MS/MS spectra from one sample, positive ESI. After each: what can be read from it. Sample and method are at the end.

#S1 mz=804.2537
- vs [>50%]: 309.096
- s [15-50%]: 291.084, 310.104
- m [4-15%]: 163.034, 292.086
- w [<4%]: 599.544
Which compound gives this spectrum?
Ion formula probably C34H46NO21+. A better scan would help confirm this. RT = 7.9 min.
Annotated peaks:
- 309.096 C15H17O7+

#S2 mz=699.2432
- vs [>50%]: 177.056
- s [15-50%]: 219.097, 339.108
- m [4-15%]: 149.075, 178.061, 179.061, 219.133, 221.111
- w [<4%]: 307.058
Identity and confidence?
Ion formula probably C32H43O17+. RT = 8.2 min.
Annotated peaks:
- 177.056 C10H9O3+
- 339.108 C16H19O8+

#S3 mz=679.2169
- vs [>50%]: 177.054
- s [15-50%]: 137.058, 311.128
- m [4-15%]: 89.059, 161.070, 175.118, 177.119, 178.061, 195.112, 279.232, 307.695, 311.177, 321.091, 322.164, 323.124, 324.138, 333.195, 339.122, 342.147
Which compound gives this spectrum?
Ion formula probably C32H39O16+. A better scan would help confirm this. RT = 8.4 min.
Annotated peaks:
- 89.059 C4H9O2+
- 137.058 C8H9O2+
- 177.054 C10H9O3+
- 279.232 C18H31O2+
- 311.128 C19H19O4+
- 311.177 C24H23+
- 321.091 C23H13O2+
- 323.124 C20H19O4+
- 339.122 C20H19O5+

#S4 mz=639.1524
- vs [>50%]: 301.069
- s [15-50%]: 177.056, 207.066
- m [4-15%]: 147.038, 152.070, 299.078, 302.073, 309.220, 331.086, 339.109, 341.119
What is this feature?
Ion formula probably C28H31O17+. A better scan would help confirm this. RT = 8.8 min.
Annotated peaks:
- 177.056 C10H9O3+
- 207.066 C11H11O4+
- 299.078 C13H15O8+
- 301.069 C16H13O6+
- 331.086 C10H19O12+
- 339.109 C16H19O8+
Structure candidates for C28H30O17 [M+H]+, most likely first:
- COc1cc(-c2cc(=O)c3c(O)cc(OC4OC(CO)C(O)C(O)C4OC4OC(C(=O)O)C(O)C(O)C4O)cc3o2)ccc1O 13%
- something else 87%

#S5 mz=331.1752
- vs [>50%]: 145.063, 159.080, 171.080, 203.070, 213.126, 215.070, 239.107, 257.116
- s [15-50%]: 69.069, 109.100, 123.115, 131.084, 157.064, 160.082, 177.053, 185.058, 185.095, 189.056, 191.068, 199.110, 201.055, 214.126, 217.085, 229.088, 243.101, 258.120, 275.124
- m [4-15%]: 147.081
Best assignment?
Likely calcium adduct ion: CaC15H31O5+. RT = 9.2 min

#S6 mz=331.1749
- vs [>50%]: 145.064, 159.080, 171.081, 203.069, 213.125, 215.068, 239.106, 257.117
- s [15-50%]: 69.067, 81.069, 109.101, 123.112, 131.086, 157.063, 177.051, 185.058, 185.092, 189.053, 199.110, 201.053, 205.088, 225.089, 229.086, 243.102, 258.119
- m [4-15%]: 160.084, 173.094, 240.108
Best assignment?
Likely calcium adduct ion: CaC15H31O5+. RT = 9.2 min

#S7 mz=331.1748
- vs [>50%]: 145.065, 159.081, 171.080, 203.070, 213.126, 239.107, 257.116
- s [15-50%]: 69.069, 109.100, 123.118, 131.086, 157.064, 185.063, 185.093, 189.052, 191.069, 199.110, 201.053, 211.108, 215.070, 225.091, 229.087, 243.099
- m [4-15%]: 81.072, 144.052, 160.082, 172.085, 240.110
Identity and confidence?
Likely calcium adduct ion: CaC15H31O5+. RT = 9.2 min

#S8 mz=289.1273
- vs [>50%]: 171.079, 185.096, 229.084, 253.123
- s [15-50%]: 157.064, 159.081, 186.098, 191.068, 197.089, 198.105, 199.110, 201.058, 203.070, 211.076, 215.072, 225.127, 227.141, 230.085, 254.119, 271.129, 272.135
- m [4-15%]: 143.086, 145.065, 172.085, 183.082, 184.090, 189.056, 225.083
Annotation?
Likely calcium adduct ion: CaC10H26O5Na+. RT = 9.9 min

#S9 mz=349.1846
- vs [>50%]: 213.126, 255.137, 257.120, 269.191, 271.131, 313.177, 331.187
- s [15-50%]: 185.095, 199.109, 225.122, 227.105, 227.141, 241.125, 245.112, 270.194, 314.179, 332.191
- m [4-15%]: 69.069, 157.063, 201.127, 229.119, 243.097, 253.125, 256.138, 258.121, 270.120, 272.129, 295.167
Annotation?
Likely calcium adduct ion: CaC16H32NO3Na+. RT = 10.3 min

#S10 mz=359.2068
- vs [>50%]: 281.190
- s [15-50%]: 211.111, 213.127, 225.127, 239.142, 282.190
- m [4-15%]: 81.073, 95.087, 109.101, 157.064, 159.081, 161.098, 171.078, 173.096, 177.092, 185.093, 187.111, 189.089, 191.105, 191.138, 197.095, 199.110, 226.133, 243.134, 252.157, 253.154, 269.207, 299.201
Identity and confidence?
Ion formula probably C18H31O7+. The call may need more than this one scan. Some main peaks are unassigned, so the spectrum may be mixed. RT = 11.7 min

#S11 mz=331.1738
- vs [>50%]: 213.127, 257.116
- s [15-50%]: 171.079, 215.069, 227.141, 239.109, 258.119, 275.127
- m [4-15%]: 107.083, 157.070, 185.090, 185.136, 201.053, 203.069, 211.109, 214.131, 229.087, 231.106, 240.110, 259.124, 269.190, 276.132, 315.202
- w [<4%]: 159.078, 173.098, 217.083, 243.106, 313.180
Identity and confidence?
Ion formula probably C16H27O7+. A better scan would help confirm this. RT = 12.2 min

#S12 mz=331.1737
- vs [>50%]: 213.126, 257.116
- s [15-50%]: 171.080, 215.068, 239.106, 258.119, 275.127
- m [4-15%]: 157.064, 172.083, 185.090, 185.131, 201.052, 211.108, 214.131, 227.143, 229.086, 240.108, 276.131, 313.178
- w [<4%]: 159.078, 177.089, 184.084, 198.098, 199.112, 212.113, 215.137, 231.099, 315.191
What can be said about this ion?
Ion formula probably C16H27O7+. A better scan would help confirm this. RT = 12.2 min

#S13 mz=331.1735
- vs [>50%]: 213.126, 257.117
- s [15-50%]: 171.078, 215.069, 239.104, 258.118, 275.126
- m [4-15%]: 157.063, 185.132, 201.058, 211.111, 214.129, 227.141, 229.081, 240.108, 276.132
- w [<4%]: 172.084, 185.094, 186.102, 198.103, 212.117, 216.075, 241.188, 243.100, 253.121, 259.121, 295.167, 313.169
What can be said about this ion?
Ion formula probably C16H27O7+. A better scan would help confirm this. RT = 12.2 min

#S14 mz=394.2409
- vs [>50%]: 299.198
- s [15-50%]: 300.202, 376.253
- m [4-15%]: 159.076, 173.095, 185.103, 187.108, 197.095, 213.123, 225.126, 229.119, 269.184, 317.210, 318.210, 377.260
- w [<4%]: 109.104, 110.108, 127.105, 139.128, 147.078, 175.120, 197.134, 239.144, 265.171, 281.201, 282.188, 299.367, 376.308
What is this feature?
Ion formula probably C22H36NO3S+. RT = 12.8 min.
Annotated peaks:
- 173.095 C12H13O+
- 197.095 C14H13O+
- 299.198 C20H27O2+ (loss of C2H9NOS)
- 317.210 C20H29O3+ (loss of C2H7NS)

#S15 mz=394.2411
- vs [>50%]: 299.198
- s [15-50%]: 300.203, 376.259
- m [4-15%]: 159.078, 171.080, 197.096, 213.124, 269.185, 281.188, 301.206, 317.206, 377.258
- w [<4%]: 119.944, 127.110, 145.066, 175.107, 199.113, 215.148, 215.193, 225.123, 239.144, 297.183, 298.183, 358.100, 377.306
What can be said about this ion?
Ion formula probably C22H36NO3S+. RT = 12.8 min.
Annotated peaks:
- 171.080 C12H11O+
- 197.096 C14H13O+
- 281.188 C20H25O+
- 299.198 C20H27O2+ (loss of C2H9NOS)

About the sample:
Source: Eremophila caperata
MS platform: micrOTOF-Q II
Phylogenetic clade: h
Material: leaf extract
Setting: eremean
Data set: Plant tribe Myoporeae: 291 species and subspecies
